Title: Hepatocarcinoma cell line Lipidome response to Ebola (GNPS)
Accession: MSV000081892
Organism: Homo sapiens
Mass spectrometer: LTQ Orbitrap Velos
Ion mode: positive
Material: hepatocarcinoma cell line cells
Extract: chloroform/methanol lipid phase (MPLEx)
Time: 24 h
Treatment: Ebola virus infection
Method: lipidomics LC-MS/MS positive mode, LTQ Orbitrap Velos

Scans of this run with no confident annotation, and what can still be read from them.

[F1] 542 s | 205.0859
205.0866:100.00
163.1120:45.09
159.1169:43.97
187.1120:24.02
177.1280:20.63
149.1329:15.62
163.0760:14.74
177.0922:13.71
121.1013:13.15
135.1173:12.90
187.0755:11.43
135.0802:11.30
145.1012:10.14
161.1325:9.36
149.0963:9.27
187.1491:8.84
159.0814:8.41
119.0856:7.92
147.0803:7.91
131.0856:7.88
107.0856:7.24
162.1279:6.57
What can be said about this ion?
Tentative composition C12H13O3+. A better scan would help confirm this.

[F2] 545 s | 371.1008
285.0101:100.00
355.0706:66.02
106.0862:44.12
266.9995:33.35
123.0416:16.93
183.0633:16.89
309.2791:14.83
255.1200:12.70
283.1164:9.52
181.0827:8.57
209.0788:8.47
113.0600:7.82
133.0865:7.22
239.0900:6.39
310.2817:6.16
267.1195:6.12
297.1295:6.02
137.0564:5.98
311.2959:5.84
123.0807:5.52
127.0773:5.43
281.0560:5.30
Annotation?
Reads as siloxane background ion. A better scan would help confirm this.

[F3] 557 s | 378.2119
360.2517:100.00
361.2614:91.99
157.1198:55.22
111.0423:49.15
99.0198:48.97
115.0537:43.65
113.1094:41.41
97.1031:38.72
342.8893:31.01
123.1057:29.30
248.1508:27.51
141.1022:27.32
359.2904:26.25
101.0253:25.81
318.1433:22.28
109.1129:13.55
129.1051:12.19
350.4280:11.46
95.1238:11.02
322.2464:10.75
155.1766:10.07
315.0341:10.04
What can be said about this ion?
Small ions: 141.1022 C7H13N2O+, 115.0537 C9H7+. Formula: undetermined. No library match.

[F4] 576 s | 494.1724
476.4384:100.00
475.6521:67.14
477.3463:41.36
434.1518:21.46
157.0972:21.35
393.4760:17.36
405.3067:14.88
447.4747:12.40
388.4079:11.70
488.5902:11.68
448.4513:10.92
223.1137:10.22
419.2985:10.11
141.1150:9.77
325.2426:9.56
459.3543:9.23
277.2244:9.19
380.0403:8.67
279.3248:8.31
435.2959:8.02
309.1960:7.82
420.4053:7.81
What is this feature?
Mass differences fit C2H4O2 to 434.1518. Small ions: 157.0972 C7H13N2O2+. Formula: undetermined. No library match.

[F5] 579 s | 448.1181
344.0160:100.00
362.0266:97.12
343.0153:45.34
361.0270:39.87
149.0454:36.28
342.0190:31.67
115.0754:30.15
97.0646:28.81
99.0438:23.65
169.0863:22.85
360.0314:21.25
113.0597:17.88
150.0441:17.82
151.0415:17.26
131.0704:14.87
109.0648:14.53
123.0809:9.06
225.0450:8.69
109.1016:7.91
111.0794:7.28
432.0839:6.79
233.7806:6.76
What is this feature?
Small ions: 169.0863 C9H13O3+, 131.0704 C6H11O3+, 123.0809 C8H11O+, 115.0754 C6H11O2+, 113.0597 C6H9O2+, 109.1016 C8H13+, 109.0648 C7H9O+, 99.0438 C5H7O2+, 97.0646 C6H9O+. Formula: undetermined. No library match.

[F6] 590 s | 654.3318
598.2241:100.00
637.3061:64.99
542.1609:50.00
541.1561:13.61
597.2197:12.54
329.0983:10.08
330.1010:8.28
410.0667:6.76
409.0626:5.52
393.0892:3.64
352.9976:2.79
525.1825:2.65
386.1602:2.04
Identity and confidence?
Tentative composition C33H54NO8P2+. The call may need more than this one scan. Some main peaks are unassigned, so the spectrum may be mixed.

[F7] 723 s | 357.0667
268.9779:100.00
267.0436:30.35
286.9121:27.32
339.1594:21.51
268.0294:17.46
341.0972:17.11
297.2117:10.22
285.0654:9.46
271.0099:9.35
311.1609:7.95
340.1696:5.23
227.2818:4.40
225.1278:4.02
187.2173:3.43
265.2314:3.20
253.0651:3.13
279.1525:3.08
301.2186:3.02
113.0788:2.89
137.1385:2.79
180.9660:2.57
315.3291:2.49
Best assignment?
Tentative composition C15H18ClN2O4S+.
Annotated peaks: 271.0099 C14H8ClN2S+ (CH10O4 lost) | 268.9779 C10H6ClN2O3S+ (C5H12O lost) | 267.0436 C11H11N2O4S+ (C4H7Cl lost)

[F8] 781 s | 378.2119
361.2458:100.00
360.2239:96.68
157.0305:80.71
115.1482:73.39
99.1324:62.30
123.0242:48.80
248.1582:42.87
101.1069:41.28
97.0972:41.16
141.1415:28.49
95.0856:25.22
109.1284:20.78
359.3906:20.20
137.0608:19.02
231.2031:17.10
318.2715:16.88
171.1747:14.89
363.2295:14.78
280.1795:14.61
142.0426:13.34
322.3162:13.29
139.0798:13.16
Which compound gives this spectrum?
Small ions: 171.1747 C11H23O+, 115.1482 C8H19+, 101.1069 C5H13N2+, 95.0856 C7H11+. Formula: undetermined. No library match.

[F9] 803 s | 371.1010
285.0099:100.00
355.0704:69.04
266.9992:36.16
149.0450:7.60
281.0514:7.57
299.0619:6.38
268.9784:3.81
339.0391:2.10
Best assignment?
Reads as siloxane background ion. A better scan would help confirm this.

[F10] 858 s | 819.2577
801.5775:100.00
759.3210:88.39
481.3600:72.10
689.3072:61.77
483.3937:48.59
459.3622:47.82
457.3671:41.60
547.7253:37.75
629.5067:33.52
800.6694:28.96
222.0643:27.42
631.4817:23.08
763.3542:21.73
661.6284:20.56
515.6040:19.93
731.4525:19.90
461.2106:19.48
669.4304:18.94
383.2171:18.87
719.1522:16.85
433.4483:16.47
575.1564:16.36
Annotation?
Tentative composition C44H44NaO14+. A better scan would help confirm this. Some main peaks are unassigned, so the spectrum may be mixed.

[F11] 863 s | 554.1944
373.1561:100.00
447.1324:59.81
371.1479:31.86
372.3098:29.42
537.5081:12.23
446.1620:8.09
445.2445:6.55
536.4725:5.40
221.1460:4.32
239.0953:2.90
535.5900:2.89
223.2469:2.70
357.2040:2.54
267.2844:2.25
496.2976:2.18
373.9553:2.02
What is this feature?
Tentative formulas, best first: C28H32N3O7S+ 0.13. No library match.

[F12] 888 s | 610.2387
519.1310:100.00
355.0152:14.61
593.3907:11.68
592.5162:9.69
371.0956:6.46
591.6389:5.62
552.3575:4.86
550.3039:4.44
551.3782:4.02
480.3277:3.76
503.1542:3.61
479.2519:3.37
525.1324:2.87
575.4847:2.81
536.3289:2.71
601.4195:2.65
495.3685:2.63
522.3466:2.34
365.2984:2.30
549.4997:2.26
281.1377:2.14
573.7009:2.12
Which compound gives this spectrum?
Reads as siloxane background ion. A better scan would help confirm this.

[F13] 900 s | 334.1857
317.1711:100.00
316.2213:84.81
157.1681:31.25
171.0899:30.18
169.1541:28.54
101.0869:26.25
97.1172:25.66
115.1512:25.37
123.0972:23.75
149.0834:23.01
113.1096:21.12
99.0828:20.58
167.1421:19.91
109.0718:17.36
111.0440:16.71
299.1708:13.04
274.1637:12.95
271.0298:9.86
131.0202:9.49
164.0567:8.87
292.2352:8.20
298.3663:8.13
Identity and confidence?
Small ions: 164.0567 C6H6N5O+, 111.0440 C6H7O2+. Formula: undetermined. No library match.

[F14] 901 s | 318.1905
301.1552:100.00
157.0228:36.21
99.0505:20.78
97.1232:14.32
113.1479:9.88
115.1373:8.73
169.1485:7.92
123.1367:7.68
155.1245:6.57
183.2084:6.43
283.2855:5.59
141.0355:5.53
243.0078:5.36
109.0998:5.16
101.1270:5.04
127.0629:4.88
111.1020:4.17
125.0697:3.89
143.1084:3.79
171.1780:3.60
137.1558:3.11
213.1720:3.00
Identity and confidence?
Ion formula C15H28NO6+; adduct and structure open. A better scan would help confirm this. Some main peaks are unassigned, so the spectrum may be mixed.

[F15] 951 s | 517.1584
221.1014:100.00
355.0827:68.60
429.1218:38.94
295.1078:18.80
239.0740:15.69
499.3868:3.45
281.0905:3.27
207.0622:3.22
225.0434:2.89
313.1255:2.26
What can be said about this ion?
Reads as siloxane background ion. A better scan would help confirm this.

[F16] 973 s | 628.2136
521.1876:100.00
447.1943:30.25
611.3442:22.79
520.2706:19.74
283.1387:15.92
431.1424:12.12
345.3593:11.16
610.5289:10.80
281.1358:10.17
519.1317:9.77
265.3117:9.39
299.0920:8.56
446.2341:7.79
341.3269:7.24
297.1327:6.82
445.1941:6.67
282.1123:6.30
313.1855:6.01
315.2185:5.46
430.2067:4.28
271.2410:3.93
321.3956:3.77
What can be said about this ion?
Tentative formulas, best first: C31H38N3O7S2+ 0.08. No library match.

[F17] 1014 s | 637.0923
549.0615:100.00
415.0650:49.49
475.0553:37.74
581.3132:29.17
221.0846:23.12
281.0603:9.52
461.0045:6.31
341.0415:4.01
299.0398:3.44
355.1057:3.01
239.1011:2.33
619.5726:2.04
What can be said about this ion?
Reads as siloxane background ion. A better scan would help confirm this.

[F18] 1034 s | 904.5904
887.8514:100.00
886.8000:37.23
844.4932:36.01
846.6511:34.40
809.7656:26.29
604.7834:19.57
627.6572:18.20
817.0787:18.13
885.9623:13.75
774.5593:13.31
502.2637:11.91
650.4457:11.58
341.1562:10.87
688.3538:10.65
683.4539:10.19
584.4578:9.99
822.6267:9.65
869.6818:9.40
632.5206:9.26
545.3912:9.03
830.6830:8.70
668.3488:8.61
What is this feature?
Tentative composition C47H87NO13P+. Some main peaks are unassigned, so the spectrum may be mixed.

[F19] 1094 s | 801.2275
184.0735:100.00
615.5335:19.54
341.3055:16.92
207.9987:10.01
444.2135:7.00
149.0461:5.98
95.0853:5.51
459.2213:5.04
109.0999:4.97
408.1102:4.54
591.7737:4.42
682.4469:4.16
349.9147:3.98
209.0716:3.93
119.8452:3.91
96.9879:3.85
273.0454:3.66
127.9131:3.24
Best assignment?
Small ions: 149.0461 C6H5N4O+, 95.0853 C7H11+. Formula: undetermined. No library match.

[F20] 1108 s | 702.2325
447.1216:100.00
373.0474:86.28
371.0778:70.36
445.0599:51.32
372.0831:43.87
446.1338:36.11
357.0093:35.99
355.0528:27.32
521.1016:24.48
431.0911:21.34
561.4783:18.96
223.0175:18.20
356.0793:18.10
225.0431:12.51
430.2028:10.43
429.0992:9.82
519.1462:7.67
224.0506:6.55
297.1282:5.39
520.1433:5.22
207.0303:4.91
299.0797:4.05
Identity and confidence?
Reads as siloxane background ion. A better scan would help confirm this.

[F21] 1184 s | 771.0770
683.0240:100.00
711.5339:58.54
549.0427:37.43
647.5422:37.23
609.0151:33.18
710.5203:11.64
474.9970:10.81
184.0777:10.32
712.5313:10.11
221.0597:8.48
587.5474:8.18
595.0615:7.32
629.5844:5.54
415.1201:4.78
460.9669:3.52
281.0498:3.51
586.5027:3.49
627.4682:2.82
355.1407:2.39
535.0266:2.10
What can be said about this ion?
Reads as siloxane background ion. A better scan would help confirm this.

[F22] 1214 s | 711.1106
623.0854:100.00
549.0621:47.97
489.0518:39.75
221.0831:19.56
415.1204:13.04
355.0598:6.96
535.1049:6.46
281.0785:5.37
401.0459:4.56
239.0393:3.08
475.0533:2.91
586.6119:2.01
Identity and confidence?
Reads as siloxane background ion. A better scan would help confirm this.
